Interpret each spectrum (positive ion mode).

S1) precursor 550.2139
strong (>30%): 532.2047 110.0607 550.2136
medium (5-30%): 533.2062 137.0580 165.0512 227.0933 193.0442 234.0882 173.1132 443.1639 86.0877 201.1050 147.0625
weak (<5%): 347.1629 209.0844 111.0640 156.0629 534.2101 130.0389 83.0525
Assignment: Neutral losses: H2O to 532.2047. Ranked ion formulas (unconfirmed): C30H30F2N3O5+ (88% of fragment height). RT 2.1 min.

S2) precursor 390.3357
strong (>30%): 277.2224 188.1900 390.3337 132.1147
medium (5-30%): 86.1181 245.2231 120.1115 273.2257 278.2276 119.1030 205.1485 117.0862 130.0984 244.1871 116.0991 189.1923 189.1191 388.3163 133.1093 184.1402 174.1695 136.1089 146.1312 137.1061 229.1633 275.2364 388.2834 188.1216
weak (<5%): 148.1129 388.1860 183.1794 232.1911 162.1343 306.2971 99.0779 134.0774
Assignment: Small ions: 174.1695 C7H20N5+, 120.1115 C4H14N3O+. RT 3.1 min.

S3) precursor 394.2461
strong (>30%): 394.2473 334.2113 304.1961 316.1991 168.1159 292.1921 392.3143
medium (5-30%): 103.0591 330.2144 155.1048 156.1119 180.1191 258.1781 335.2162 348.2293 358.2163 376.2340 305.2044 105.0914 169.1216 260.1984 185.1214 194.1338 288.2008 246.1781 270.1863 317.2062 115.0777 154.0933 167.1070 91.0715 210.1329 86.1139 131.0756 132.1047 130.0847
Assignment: Neutral losses: H2O to 376.2340, C6H6 to 316.1991. Small ions: 105.0914 C5H13O2+. RT 3.2 min.

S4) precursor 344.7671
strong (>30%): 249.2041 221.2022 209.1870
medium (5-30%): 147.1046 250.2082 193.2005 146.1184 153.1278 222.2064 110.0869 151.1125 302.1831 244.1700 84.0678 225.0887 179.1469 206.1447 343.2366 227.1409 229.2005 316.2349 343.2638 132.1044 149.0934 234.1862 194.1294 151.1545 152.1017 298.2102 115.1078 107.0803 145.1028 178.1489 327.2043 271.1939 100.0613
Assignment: Small ions: 107.0803 C3H11N2O2+. RT 3.2 min.

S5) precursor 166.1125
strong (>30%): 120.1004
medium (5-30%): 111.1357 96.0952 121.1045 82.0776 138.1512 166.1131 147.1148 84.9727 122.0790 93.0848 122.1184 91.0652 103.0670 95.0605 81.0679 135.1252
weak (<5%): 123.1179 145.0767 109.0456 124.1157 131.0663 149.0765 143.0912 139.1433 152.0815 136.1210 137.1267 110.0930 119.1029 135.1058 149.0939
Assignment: No confident match or formula. RT 3.2 min.

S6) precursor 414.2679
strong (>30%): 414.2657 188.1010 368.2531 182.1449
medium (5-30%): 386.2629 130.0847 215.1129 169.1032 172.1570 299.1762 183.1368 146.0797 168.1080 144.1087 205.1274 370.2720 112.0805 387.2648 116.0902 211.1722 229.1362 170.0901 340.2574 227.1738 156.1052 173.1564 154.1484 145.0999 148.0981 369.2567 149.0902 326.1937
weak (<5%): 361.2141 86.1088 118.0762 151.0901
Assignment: Small ions: 149.0902 C5H13N2O3+, 146.0797 C6H12NO3+. RT 3.2 min.

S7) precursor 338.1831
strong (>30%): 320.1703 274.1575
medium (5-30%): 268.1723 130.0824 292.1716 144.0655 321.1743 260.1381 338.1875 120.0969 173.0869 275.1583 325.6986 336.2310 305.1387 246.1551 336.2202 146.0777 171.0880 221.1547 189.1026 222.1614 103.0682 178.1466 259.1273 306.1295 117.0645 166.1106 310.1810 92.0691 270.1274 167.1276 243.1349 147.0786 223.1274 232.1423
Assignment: Neutral losses: H2O to 320.1703. Small ions: 117.0645 C4H9N2O2+, 92.0691 C3H10NO2+. RT 3.3 min.

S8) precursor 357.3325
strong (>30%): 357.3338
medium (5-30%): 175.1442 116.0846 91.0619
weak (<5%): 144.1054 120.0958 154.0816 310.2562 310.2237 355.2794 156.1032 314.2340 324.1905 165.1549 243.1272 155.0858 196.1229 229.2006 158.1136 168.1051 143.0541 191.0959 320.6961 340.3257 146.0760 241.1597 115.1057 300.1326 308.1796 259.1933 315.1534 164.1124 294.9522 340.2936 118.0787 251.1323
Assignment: Small ions: 156.1032 C8H14NO2+, 155.0858 C12H11+. RT 3.3 min.

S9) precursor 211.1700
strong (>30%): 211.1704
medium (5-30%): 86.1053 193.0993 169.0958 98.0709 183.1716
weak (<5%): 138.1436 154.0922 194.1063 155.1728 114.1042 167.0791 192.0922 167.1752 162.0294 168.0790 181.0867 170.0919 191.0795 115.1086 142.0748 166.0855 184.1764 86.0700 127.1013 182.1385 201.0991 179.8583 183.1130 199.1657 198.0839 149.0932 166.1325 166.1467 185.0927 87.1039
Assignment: No annotation. RT 3.3 min.

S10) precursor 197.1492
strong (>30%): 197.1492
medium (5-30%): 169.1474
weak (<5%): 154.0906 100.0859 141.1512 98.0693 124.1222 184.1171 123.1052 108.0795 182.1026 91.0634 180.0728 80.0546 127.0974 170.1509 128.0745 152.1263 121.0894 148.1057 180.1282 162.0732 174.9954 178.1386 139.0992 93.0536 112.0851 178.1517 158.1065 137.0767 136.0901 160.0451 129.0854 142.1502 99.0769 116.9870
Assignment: Neutral losses: CH3NO to 152.1263, C5H8 to 129.0854. Small ions: 93.0536 C3H9O3+. RT 3.3 min.

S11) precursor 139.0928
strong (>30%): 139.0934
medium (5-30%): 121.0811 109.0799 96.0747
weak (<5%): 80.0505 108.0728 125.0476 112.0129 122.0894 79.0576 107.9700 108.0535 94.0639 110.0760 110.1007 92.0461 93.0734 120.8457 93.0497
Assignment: Neutral losses: H2O to 121.0811. RT 3.4 min.

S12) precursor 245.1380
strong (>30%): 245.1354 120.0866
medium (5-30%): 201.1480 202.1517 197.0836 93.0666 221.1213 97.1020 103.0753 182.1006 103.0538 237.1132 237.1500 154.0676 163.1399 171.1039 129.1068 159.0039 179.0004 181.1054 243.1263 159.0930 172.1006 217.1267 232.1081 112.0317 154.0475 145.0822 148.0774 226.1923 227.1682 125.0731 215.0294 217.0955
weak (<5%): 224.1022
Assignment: Neutral losses: CO2 to 201.1480. Small ions: 97.1020 C7H13+. RT 3.5 min.

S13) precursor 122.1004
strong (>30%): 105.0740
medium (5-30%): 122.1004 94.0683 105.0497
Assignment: Tentative composition C5H16NS+. (p = 0.62). RT 3.5 min.
Peak assignments: m/z 105.0740 C5H13S+ (loss of NH3) | m/z 122.1004 C5H16NS+ precursor

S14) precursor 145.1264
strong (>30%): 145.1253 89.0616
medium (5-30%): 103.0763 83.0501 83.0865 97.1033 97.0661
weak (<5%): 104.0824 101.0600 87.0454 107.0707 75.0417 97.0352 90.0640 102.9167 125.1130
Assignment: No confident match or formula. RT 3.5 min.

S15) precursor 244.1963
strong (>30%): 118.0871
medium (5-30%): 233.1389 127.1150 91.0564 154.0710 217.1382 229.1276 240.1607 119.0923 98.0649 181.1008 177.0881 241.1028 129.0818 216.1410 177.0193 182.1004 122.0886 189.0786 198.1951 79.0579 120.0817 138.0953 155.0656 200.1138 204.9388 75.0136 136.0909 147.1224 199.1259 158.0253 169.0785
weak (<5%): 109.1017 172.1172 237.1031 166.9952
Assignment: No confident match or formula. RT 3.5 min.

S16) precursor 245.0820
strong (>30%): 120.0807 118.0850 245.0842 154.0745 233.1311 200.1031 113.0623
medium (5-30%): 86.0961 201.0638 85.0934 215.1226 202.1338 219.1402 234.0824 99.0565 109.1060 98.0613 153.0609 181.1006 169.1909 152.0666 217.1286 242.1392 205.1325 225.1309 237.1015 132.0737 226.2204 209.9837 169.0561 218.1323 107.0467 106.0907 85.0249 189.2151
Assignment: Small ions: 99.0565 C4H7N2O+, 98.0613 C5H8NO+, 86.0961 C5H12N+. Commonly read as 86.0961 (leucine or isoleucine immonium), though other structures fit. RT 3.5 min.

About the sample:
Source: Escherichia coli
Acquired on: maXis 4G
Preparation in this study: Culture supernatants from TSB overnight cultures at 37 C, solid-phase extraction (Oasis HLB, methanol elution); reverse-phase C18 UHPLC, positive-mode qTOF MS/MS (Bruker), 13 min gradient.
Material: culture supernatant
Medium: tryptic soy broth
Extract: solid-phase extraction, methanol eluate
Study: AMG Bloom Attack
Accession: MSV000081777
